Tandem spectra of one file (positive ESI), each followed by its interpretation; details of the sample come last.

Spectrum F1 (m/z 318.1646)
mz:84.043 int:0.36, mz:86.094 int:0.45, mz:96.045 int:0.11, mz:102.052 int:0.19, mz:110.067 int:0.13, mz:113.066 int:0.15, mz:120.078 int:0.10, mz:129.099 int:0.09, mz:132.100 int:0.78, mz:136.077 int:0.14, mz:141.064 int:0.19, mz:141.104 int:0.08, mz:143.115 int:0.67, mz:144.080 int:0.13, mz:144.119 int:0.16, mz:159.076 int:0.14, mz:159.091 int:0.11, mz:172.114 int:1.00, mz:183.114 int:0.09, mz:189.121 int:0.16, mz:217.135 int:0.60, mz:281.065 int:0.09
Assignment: Ion C13H24N3O6+, likely [M+H]+ of C13H23N3O6; structure open. Much of the strong signal is not assigned to this ion. RT = 1.0 min

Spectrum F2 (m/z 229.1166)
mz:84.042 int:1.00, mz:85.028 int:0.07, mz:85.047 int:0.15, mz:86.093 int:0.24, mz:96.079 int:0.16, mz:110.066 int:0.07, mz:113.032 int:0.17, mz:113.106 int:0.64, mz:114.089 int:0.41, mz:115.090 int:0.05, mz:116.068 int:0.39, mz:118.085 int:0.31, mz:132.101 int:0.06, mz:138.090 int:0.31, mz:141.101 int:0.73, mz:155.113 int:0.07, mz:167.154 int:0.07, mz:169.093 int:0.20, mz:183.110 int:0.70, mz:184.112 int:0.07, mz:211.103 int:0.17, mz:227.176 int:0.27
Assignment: Composition C10H17N2O4+; not identified further. This scan alone may not settle the call. RT = 1.0 min

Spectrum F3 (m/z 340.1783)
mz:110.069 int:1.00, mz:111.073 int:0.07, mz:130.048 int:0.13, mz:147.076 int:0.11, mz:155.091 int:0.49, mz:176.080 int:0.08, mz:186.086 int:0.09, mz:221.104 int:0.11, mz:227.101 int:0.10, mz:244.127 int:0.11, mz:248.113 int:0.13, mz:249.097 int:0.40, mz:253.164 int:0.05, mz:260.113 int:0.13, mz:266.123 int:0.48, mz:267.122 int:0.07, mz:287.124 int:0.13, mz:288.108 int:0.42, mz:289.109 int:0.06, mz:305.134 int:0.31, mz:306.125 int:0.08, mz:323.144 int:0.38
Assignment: Likely metal adduct ion. Estimated probability 0.62. RT = 1.0 min

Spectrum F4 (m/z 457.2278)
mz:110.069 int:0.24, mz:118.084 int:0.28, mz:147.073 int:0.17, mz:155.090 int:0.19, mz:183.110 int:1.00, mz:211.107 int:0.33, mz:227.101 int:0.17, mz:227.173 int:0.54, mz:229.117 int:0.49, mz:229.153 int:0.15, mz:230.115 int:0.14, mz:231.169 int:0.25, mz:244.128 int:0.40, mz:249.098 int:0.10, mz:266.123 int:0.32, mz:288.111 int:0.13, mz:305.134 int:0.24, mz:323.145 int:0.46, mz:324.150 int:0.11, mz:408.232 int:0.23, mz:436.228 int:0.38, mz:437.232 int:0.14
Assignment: Ion formula probably C20H33N4O8+. This ion alone may not settle the call. Estimated probability 0.78. RT = 1.0 min.
Peaks:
- 110.069: C5H8N3+
- 183.110: C9H15N2O2+
- 211.107: C10H15N2O3+
- 227.101: C10H15N2O4+
- 227.173: C12H23N2O2+
- 229.117: C10H17N2O4+
- 229.153: C11H21N2O3+
- 231.169: C11H23N2O3+
- 244.128: C10H18N3O4+
- 266.123: C10H20NO7+
- 305.134: C12H21N2O7+

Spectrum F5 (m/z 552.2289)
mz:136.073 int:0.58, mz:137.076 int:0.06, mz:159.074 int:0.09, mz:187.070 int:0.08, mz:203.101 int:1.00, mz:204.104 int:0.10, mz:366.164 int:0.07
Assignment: Tentatively CC(NC(=O)C(N)CC(=O)O)C(=O)NC(Cc1ccc(O)cc1)C(=O)N1CCCC1C(=O)NC(CO)C(=O)O or a related isomer (C24H33N5O10, [M+H]+). Class: Polypeptides. Estimated probability 0.55. RT = 1.1 min.
Peaks:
- 187.070: C7H11N2O4+
- 203.101: C8H15N2O4+
- 366.164: C17H24N3O6+
Chance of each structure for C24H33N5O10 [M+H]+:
- CC(NC(=O)C(N)CC(=O)O)C(=O)NC(Cc1ccc(O)cc1)C(=O)N1CCCC1C(=O)NC(CO)C(=O)O (0.55)
- something else (0.45)

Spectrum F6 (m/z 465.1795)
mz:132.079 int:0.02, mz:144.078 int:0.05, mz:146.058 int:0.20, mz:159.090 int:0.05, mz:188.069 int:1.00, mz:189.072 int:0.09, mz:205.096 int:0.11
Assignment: Ion formula probably C21H29N4O6S+. Estimated probability 0.61. RT = 1.1 min.
Peaks:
- 159.090: C10H11N2+
- 188.069: C11H10NO2+
- 205.096: C11H13N2O2+
Chance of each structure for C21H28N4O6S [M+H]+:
- CSCCC(NC(=O)C(N)CCC(=O)O)C(=O)NC(Cc1c[nH]c2ccccc12)C(=O)O (0.15)
- CSCCC(N)C(=O)NC(CCC(=O)O)C(=O)NC(Cc1c[nH]c2ccccc12)C(=O)O (0.10)
- something else (0.75)

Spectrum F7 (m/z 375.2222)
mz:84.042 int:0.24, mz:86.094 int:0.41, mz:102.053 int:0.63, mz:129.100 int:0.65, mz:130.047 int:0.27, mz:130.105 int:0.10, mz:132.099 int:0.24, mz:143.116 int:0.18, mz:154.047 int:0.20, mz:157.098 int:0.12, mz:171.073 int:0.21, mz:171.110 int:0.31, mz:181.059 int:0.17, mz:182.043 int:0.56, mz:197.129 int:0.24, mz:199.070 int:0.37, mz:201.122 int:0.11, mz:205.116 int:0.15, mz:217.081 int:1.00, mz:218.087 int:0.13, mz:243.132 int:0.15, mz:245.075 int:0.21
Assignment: Ion C16H31N4O6+, likely [M+H]+ of C16H30N4O6; structure open. Estimated probability 0.79. RT = 1.1 min.
Peaks:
- 181.059: C8H9N2O3+
- 182.043: C8H8NO4+
- 197.129: C10H17N2O2+
- 199.070: C8H11N2O4+
- 201.122: C9H17N2O3+
- 205.116: C8H17N2O4+
- 217.081: C8H13N2O5+
- 243.132: C11H19N2O4+
- 245.075: C9H13N2O6+

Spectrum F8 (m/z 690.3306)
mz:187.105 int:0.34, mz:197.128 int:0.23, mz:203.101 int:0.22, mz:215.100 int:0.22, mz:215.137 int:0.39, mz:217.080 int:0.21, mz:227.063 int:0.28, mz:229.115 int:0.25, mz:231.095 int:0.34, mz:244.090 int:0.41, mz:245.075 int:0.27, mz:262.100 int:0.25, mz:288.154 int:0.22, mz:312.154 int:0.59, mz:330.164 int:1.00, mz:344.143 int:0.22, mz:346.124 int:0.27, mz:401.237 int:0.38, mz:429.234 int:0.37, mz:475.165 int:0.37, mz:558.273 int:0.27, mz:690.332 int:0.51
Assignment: Ion C28H48N7O13+, likely [M+H]+ of C28H47N7O13; structure open. Estimated probability 0.81. RT = 1.2 min.
Peaks:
- 197.128: C10H17N2O2+
- 203.101: C8H15N2O4+
- 215.137: C10H19N2O3+
- 475.165: C18H27N4O11+
- 690.332: C28H48N7O13+ (precursor)

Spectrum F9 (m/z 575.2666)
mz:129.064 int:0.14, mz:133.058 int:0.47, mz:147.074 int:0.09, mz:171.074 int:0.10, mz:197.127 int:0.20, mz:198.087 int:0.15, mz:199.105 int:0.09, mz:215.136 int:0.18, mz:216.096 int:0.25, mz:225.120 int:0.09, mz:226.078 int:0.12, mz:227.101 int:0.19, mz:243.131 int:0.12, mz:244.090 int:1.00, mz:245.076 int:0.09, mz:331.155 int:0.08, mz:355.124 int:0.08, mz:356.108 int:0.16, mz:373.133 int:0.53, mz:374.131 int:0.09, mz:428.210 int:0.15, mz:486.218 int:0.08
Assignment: Ion formula probably C23H39N6O11+. Estimated probability 0.67. RT = 1.2 min.
Peaks:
- 197.127: C10H17N2O2+
- 198.087: C8H12N3O3+
- 216.096: C8H14N3O4+
- 356.108: C14H18N3O8+
- 373.133: C14H21N4O8+
- 374.131: C13H20N5O8+
- 486.218: C20H32N5O9+

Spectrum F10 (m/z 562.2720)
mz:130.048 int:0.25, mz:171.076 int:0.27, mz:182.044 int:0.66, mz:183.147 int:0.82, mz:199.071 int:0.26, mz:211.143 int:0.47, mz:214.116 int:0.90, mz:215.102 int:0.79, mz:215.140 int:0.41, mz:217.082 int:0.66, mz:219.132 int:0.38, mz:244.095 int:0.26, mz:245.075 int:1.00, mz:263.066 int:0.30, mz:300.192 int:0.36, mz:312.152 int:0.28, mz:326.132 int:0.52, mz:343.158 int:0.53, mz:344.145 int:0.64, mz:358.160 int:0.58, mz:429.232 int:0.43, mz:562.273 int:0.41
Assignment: Ion C23H40N5O11+, likely [M+H]+ of C23H39N5O11; structure open. This scan alone may not settle the call. Estimated probability 0.75. RT = 1.3 min.
Peaks:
- 171.076: C7H11N2O3+
- 182.044: C8H8NO4+
- 199.071: C8H11N2O4+
- 211.143: C11H19N2O2+
- 214.116: C9H16N3O3+
- 215.102: C9H15N2O4+
- 217.082: C8H13N2O5+
- 219.132: C9H19N2O4+
- 244.095: C14H14NO3+
- 245.075: C9H13N2O6+
- 263.066: C12H11N2O5+
- 326.132: C14H20N3O6+
- 344.145: C14H22N3O7+
- 562.273: C23H40N5O11+ (precursor)

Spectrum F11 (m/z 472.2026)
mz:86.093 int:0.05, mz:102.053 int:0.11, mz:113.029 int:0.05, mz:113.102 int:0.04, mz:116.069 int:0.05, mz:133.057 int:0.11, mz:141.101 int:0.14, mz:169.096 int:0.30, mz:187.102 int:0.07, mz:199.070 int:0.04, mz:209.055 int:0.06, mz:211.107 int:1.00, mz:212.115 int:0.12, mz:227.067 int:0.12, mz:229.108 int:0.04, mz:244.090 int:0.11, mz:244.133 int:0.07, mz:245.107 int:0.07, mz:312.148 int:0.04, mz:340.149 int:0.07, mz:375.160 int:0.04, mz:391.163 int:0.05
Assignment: Ion formula probably C19H30N5O9+. Estimated probability 0.59. RT = 1.3 min.
Peaks:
- 141.101: C7H13N2O+
- 169.096: C8H13N2O2+
- 209.055: C9H9N2O4+
- 211.107: C10H15N2O3+
- 227.067: C9H11N2O5+
- 244.090: C9H14N3O5+
- 244.133: C15H18NO2+
- 312.148: C9H22N5O7+
- 340.149: C15H22N3O6+

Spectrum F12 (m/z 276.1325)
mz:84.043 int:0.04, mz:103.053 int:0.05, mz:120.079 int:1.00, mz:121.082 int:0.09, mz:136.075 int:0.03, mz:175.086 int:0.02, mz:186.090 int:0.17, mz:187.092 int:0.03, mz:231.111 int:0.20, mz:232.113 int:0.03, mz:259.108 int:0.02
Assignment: Tentatively Cyclo(S-Phe-S-Gln), NC(=O)CCC1NC(=O)C(Cc2ccccc2)NC1=O or a related isomer (C14H17N3O3, [M+H]+). Class: Carboxylic acids and derivatives. Estimated probability 0.66. RT = 1.3 min.
Peaks:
- 84.043: C4H6NO+
- 103.053: C8H7+
- 186.090: C12H12NO+
- 231.111: C13H15N2O2+
Chance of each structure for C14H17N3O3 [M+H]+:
- Cyclo(S-Phe-S-Gln), NC(=O)CCC1NC(=O)C(Cc2ccccc2)NC1=O (0.66)
- something else (0.34)

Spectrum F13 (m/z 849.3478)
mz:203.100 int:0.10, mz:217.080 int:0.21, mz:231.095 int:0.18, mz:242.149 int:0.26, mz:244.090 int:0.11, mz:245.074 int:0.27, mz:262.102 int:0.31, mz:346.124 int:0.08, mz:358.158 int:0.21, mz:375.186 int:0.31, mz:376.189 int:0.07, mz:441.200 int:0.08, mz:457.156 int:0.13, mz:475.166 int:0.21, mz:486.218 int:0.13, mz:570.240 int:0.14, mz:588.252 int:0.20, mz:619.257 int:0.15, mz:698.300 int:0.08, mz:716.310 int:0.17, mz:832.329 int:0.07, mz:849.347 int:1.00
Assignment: Ion formula probably C33H53N8O18+. Estimated probability 0.67. RT = 1.3 min.
Peaks:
- 242.149: C11H20N3O3+
- 244.090: C9H14N3O5+
- 849.347: C33H53N8O18+ (precursor)

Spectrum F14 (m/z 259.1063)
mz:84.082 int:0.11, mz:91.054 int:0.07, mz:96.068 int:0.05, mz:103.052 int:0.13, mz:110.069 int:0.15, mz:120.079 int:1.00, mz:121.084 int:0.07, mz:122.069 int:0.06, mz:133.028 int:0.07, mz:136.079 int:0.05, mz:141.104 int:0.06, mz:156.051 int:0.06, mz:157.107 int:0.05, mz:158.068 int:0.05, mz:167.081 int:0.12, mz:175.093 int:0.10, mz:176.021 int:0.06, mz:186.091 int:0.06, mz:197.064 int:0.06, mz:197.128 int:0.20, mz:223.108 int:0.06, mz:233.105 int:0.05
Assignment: Ion C14H15N2O3+, likely [M+H]+ of C14H14N2O3; structure open. This scan alone may not settle the call. Estimated probability 0.78. RT = 1.4 min.
Peaks:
- 91.054: C7H7+
- 120.079: C8H10N+
- 133.028: C8H5O2+
- 167.081: C8H11N2O2+
- 186.091: C12H12NO+

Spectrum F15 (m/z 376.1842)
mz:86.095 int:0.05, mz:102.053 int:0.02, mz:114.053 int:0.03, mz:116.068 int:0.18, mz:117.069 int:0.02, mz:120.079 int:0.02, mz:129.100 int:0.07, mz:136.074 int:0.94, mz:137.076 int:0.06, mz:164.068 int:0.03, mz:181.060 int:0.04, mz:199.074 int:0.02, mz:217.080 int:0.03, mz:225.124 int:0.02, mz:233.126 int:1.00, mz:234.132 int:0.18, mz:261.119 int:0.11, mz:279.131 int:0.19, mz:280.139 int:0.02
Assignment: Tentatively Pro-Tyr-Pro, O=C(NC(Cc1ccc(O)cc1)C(=O)N1CCCC1C(=O)O)C1CCCN1 or a related isomer (C19H25N3O5, [M+H]+). Class: Polypeptides. Estimated probability 0.63. RT = 1.4 min.
Peaks:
- 86.095: C5H12N+
- 129.100: C6H13N2O+
- 136.074: C8H10NO+
- 233.126: C13H17N2O2+
- 279.131: C14H19N2O4+
Chance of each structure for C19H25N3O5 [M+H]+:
- Pro-Tyr-Pro, O=C(NC(Cc1ccc(O)cc1)C(=O)N1CCCC1C(=O)O)C1CCCN1 (0.63)
- Tyr-Pro-Pro, NC(Cc1ccc(O)cc1)C(=O)N1CCCC1C(=O)N1CCCC1C(=O)O (0.08)
- something else (0.29)

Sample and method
Species: Staphylococcus aureus
MS platform: impact
Sample metadata: strain: LAC; medium: CA-MHB; method: positive polarity, MS2; time: 2.0 h
Dataset: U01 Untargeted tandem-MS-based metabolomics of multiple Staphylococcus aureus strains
